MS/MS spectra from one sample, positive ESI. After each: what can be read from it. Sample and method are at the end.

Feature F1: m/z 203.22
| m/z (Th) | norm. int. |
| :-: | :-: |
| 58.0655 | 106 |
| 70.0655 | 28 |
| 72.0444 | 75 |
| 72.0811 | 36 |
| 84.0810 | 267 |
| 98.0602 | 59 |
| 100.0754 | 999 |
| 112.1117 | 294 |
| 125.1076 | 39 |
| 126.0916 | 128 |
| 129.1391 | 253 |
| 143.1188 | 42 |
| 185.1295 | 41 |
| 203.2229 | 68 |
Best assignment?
Formula: undetermined. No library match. RT = 10.4 min

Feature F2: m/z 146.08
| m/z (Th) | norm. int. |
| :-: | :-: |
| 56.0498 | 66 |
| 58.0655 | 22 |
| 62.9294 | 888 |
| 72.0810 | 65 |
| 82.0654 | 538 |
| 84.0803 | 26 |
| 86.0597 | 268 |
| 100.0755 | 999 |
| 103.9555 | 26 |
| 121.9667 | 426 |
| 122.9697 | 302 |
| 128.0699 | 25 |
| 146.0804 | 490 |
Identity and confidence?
Small ions: 100.0755 C5H10NO+, 86.0597 C4H8NO+, 82.0654 C5H8N+, 72.0810 C4H10N+, 56.0498 C3H6N+. Formula: undetermined. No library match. RT = 10.4 min

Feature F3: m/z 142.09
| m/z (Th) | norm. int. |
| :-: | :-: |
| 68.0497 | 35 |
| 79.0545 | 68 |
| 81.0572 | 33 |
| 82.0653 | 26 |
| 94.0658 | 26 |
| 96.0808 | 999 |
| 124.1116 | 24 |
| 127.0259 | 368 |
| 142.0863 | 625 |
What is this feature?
Formula: undetermined. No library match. RT = 10.4 min

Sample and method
Organism: Homo sapiens
MS platform: Q Exactive
Material: urine
Clinical group: resistant hypertension patients
Extract: chloroform/methanol/water (1:3:1)
Smoking: NonSmoker
Method: pHILIC, Q Exactive, positive mode MS/MS
Study: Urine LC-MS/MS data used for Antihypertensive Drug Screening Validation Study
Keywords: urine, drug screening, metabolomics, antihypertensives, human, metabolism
